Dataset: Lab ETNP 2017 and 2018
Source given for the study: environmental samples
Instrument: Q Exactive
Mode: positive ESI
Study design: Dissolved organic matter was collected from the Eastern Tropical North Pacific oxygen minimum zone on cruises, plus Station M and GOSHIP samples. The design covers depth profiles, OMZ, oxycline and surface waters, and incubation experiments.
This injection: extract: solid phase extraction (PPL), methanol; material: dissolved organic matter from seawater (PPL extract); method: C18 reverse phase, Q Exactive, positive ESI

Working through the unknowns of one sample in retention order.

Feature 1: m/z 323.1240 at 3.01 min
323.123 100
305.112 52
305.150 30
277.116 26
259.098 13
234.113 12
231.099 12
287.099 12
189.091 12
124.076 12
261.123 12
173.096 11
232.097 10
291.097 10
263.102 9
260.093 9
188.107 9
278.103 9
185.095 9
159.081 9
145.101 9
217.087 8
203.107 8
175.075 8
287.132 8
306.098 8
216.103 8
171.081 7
Likely formula C15H18N2O6 ([M+H]+, ion C15H19N2O6+). A better scan would help confirm this.
Annotated peaks: 124.076: C7H10NO+; 145.101: C11H13+; 159.081: C11H11O+; 171.081: C12H11O+; 173.096: C12H13O+; 175.075: C11H11O2+; 185.095: C13H13O+; 188.107: C12H14NO+; 189.091: C12H13O2+; 203.107: C13H15O2+; 216.103: C13H14NO2+; 217.087: C13H13O3+; 232.097: C13H14NO3+ loss of C2H5NO3; 234.113: C13H16NO3+ loss of C2H3NO3; 260.093: C14H14NO4+ loss of CH5NO2; 261.123: C14H17N2O3+ loss of CH2O3; 263.102: C13H15N2O4+ loss of C2H4O2; 278.103: C14H16NO5+ loss of CH3NO; 291.097: C14H15N2O5+ loss of CH4O; 306.098: C15H16NO6+ loss of NH3; 323.123: precursor

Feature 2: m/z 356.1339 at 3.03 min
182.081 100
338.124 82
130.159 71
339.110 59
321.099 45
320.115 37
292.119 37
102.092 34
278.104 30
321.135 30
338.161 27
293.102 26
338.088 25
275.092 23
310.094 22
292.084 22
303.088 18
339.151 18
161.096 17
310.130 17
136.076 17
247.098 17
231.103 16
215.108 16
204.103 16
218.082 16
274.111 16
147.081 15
Neutral losses: H2O to 338.124, CH2O2 + H2O to 292.119. Tentative formulas, best first: C16H22NO8+ 0.93. If C16H22NO8+: fragment formulas: 338.124 C16H20NO7+, 293.102 C15H17O6+, 292.119 C15H18NO5+, 275.092 C15H15O5+, 231.103 C14H15O3+, 218.082 C12H12NO3+, 204.103 C12H14NO2+, 182.081 C9H12NO3+, 161.096 C11H13O+, 147.081 C10H11O+, 136.076 C8H10NO+, 102.092 C5H12NO+.

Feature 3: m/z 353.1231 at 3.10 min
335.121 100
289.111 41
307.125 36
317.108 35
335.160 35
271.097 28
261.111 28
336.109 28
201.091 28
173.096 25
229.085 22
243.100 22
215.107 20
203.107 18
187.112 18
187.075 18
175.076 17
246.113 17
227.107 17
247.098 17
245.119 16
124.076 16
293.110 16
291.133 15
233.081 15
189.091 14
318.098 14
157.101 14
By mass alone: 157.101 C12H13+, 124.076 C7H10NO+.

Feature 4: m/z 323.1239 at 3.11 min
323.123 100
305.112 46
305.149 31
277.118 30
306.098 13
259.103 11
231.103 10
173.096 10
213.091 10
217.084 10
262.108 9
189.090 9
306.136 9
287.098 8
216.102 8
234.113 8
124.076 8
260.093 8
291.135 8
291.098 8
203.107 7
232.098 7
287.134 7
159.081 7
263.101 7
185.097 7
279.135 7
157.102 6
Likely formula C15H18N2O6 ([M+H]+, ion C15H19N2O6+).
Annotated peaks: 124.076: C7H10NO+; 157.102: C12H13+; 159.081: C11H11O+; 173.096: C12H13O+; 185.097: C13H13O+; 203.107: C13H15O2+; 213.091: C14H13O2+; 216.102: C13H14NO2+; 232.098: C13H14NO3+ loss of C2H5NO3; 234.113: C13H16NO3+ loss of C2H3NO3; 260.093: C14H14NO4+ loss of CH5NO2; 262.108: C14H16NO4+ loss of CH3NO2; 277.118: C14H17N2O4+ loss of CH2O2; 279.135: C14H19N2O4+ loss of CO2; 291.098: C14H15N2O5+ loss of CH4O; 306.098: C15H16NO6+ loss of NH3; 323.123: precursor

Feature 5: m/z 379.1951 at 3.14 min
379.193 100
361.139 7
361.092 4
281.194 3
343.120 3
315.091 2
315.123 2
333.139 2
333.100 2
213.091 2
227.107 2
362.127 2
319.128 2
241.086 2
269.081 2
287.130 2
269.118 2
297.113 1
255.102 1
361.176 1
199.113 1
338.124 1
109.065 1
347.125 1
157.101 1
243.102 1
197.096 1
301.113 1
Best ion formula, uncertain: C15H32NaO9+. Another ion of the same compound would help confirm this.

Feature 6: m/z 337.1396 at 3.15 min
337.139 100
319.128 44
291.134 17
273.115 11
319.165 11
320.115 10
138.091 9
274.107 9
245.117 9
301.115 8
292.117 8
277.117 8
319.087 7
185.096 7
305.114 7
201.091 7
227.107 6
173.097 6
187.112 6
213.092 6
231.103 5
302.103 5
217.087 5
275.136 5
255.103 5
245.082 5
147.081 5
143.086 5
Best ion formula, uncertain: C16H21N2O6+.
Annotated peaks: 138.091: C8H12NO+; 143.086: C11H11+; 147.081: C10H11O+; 173.097: C12H13O+; 185.096: C13H13O+; 187.112: C13H15O+; 201.091: C13H13O2+; 213.092: C14H13O2+; 227.107: C15H15O2+; 245.117: C15H17O3+ loss of CH4N2O3; 274.107: C15H16NO4+ loss of CH5NO2; 291.134: C15H19N2O4+ loss of CH2O2; 302.103: C16H16NO5+ loss of H2O + NH3; 305.114: C15H17N2O5+ loss of CH4O; 337.139: precursor

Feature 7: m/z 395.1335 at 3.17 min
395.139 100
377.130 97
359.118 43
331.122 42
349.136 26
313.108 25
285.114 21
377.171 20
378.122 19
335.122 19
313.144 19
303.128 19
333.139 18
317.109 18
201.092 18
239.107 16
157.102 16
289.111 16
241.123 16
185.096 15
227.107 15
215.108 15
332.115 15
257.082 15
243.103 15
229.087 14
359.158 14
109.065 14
By mass alone: 157.102 C12H13+, 109.065 C7H9O+.

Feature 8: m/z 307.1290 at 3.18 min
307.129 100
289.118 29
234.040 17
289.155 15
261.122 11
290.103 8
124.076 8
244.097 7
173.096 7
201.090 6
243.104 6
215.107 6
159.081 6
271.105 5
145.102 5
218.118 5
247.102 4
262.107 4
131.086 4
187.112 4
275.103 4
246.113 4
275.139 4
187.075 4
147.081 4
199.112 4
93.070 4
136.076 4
Best ion formula, uncertain: C15H19N2O5+.
Annotated peaks: 93.070: C7H9+; 124.076: C7H10NO+; 131.086: C10H11+; 136.076: C8H10NO+; 145.102: C11H13+; 147.081: C10H11O+; 159.081: C11H11O+; 173.096: C12H13O+; 187.075: C12H11O2+; 187.112: C13H15O+; 199.112: C14H15O+; 215.107: C14H15O2+ loss of CH4N2O3; 218.118: C13H16NO2+ loss of C2H3NO3; 234.040: C11H8NO5+ loss of C4H11N; 244.097: C14H14NO3+ loss of CH5NO2; 246.113: C14H16NO3+ loss of CH3NO2; 262.107: C14H16NO4+ loss of CH3NO; 275.103: C14H15N2O4+ loss of CH4O; 289.118: C15H17N2O4+ loss of H2O; 290.103: C15H16NO5+ loss of NH3; 307.129: precursor
